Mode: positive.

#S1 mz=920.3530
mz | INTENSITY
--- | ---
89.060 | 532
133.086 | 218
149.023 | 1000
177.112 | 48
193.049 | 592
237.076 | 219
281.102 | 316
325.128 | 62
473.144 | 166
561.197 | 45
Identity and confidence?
Likely formula C44H54O20 ([M+NH4]+, ion C44H58NO20+). Class: Benzene and substituted derivatives. Retention 367 s.
Annotated peaks: m/z 325.128 C16H21O7+; m/z 281.102 C14H17O6+; m/z 237.076 C12H13O5+; m/z 193.049 C10H9O4+; m/z 177.112 C8H17O4+; m/z 149.023 C8H5O3+; m/z 133.086 C6H13O3+; m/z 89.060 C4H9O2+

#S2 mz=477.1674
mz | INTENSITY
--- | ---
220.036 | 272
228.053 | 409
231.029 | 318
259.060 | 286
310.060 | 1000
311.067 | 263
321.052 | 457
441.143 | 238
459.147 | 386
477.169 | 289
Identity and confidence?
Losses from the precursor: 2 H2O to 441.143. Retention 373 s.

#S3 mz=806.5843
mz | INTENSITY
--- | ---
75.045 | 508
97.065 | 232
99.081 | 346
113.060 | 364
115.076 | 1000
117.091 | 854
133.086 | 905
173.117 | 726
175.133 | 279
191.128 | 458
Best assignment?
Likely formula C39H80O15 ([M+NH4]+, ion C39H84NO15+). Retention 372 s.
Annotated peaks: m/z 191.128 C9H19O4+; m/z 175.133 C9H19O3+; m/z 173.117 C9H17O3+; m/z 133.086 C6H13O3+; m/z 117.091 C6H13O2+; m/z 115.076 C6H11O2+; m/z 113.060 C6H9O2+; m/z 99.081 C6H11O+; m/z 97.065 C6H9O+; m/z 75.045 C3H7O2+

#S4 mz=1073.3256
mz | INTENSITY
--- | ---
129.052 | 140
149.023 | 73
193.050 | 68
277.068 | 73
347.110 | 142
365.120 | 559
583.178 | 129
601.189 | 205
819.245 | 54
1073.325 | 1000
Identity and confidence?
[M+Na]+ of C52H58O23, probably Cochphthester G, O=C(OCCOCCO)c1ccccc1C(=O)OCCOCCOC(=O)c1ccccc1C(=O)OCCOCCOC(=O)c1ccccc1C(=O)OCCOCCOC(=O)c1ccccc1C(=O)OCCOCCO. Class: Benzene and substituted derivatives. Retention 377 s.
Candidates for C52H58O23 [M+Na]+, with the chance of each: Cochphthester G, O=C(OCCOCCO)c1ccccc1C(=O)OCCOCCOC(=O)c1ccccc1C(=O)OCCOCCOC(=O)c1ccccc1C(=O)OCCOCCOC(=O)c1ccccc1C(=O)OCCOCCO, p=74%; none of these, p=26%
Annotated peaks: m/z 1073.325 C52H58NaO23+ (precursor); m/z 149.023 C8H5O3+; m/z 129.052 C4H10NaO3+

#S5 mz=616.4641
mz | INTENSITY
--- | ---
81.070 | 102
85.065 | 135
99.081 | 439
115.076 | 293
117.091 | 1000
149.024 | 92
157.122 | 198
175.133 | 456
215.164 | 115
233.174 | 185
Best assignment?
Tentatively PPG (10), CC(O)COC(C)COC(C)COC(C)COC(C)COC(C)COC(C)COC(C)COC(C)COC(C)CO or a related isomer (C30H62O11, [M+NH4]+). Class: Organooxygen compounds. Retention 370 s.
Annotated peaks: m/z 233.174 C12H25O4+; m/z 215.164 C12H23O3+; m/z 175.133 C9H19O3+; m/z 157.122 C9H17O2+; m/z 149.024 C8H5O3+; m/z 117.091 C6H13O2+; m/z 115.076 C6H11O2+; m/z 99.081 C6H11O+; m/z 85.065 C5H9O+; m/z 81.070 C6H9+

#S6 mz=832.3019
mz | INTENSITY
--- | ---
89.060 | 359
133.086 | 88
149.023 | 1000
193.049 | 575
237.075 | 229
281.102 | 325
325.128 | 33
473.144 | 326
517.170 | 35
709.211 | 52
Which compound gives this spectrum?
Likely formula C40H46O18 ([M+NH4]+, ion C40H50NO18+). Retention 366 s.
Candidates for C40H46O18 [M+NH4]+, with the chance of each: O=C(OCCOCCO)c1ccc(C(=O)OCCOCCOC(=O)c2ccc(C(=O)OCCOCCOC(=O)c3ccc(C(=O)OCCOCCO)cc3)cc2)cc1, p=10%; O=C(OCCOCCO)c1ccccc1C(=O)OCCOCCOC(=O)c1ccccc1C(=O)OCCOCCOC(=O)c1ccccc1C(=O)OCCOCCO (in silico), p=6%; O=C(OCCOCCOCCO)c1ccccc1C(=O)OCCOC(=O)c1ccccc1C(=O)OCCOC(=O)c1ccccc1C(=O)OCCOCCOCCO (in silico), p=3%; none of these, p=81%
Annotated peaks: m/z 473.144 C24H25O10+; m/z 281.102 C14H17O6+; m/z 237.075 C12H13O5+; m/z 193.049 C10H9O4+; m/z 149.023 C8H5O3+; m/z 133.086 C6H13O3+; m/z 89.060 C4H9O2+

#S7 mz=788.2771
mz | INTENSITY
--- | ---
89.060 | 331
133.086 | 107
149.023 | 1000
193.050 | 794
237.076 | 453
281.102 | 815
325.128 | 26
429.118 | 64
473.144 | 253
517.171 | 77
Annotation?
Likely formula C38H42O17 ([M+NH4]+, ion C38H46NO17+). Retention 365 s.
Annotated peaks: m/z 517.171 C26H29O11+; m/z 473.144 C24H25O10+; m/z 281.102 C14H17O6+; m/z 237.076 C12H13O5+; m/z 193.050 C10H9O4+; m/z 149.023 C8H5O3+; m/z 133.086 C6H13O3+; m/z 89.060 C4H9O2+

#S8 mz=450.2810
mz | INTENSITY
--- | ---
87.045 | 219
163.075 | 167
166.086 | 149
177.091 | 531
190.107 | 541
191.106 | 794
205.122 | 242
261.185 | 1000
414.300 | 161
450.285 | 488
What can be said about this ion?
Likely formula C25H39NO6 ([M+H]+, ion C25H40NO6+). Class: Prenol lipids. This scan alone may not settle the call. Retention 372 s.
Annotated peaks: m/z 450.285 C25H40NO6+ (precursor); m/z 261.185 C17H25O2+; m/z 205.122 C13H17O2+; m/z 191.106 C12H15O2+; m/z 190.107 C8H16NO4+; m/z 177.091 C11H13O2+; m/z 166.086 C9H12NO2+; m/z 163.075 C10H11O2+; m/z 87.045 C4H7O2+

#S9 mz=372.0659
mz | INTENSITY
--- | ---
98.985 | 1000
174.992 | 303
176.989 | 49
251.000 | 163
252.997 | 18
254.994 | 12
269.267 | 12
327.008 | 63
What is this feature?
Formula candidates: C15H19NO6PS+ 0.22. Retention 374 s.

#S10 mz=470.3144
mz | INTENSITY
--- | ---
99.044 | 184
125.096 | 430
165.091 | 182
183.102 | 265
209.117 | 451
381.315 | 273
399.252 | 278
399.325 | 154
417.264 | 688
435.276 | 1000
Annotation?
Likely formula C25H40O7 ([M+NH4]+, ion C25H44NO7+). Retention 366 s.
Annotated peaks: m/z 435.276 C25H39O6+; m/z 417.264 C25H37O5+; m/z 399.252 C25H35O4+; m/z 209.117 C12H17O3+; m/z 183.102 C10H15O3+; m/z 165.091 C10H13O2+; m/z 125.096 C8H13O+; m/z 99.044 C5H7O2+

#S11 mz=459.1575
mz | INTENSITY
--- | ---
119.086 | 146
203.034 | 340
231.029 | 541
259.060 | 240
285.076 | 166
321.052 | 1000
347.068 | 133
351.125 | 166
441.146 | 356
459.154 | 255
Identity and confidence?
Losses from the precursor: H2O to 441.146. Formula candidates: C24H28O7P+ 0.72; C26H23N2O6+ 0.13. Under C24H28O7P+: fragment formulas: 441.146 C24H26O6P+, 347.068 C17H16O6P+, 321.052 C15H14O6P+, 119.086 C9H11+. Retention 375 s.

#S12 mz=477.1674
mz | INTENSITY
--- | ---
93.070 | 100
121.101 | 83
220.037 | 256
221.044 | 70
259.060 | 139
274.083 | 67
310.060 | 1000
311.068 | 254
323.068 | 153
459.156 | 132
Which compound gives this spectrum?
Losses from the precursor: H2O to 459.156. Formula candidates: C26H25N2O7+ 0.37. Retention 368 s.

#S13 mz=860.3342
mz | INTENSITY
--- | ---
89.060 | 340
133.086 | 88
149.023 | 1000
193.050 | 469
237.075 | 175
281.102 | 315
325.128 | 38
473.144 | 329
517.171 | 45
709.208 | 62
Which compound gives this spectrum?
Ion formula probably C42H54NO18+. Retention 366 s.
Annotated peaks: m/z 517.171 C26H29O11+; m/z 281.102 C14H17O6+; m/z 237.075 C12H13O5+; m/z 193.050 C10H9O4+; m/z 149.023 C8H5O3+; m/z 133.086 C6H13O3+; m/z 89.060 C4H9O2+

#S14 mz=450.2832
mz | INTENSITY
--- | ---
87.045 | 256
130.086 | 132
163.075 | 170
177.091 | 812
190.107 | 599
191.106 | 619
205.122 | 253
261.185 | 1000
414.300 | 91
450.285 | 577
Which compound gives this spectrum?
Likely formula C25H39NO6 ([M+H]+, ion C25H40NO6+). This scan alone may not settle the call. Retention 373 s.
Annotated peaks: m/z 450.285 C25H40NO6+ (precursor); m/z 261.185 C17H25O2+; m/z 205.122 C13H17O2+; m/z 191.106 C12H15O2+; m/z 190.107 C8H16NO4+; m/z 177.091 C11H13O2+; m/z 163.075 C10H11O2+; m/z 130.086 C6H12NO2+; m/z 87.045 C4H7O2+

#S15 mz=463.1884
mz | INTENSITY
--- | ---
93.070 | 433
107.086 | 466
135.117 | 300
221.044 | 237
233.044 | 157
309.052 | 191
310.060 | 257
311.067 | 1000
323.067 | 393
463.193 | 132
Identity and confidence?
Formula candidates: C24H32O7P+ 0.51; C26H27N2O6+ 0.15. The first would be C24H31O7P as [M+H]+. Under C24H32O7P+: peaks explained: 323.067 C15H16O6P+, 311.067 C14H16O6P+, 309.052 C14H14O6P+, 135.117 C10H15+, 107.086 C8H11+, 93.070 C7H9+. Retention 373 s.

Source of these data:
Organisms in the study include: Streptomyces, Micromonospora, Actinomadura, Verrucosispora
MS platform: Q Exactive
Medium: medium A1
Material: bacterial culture crude extract
Extract: ethyl acetate
Strain: PTE-009
Time: 7 days
Method: Q Exactive, C18, positive mode
Study: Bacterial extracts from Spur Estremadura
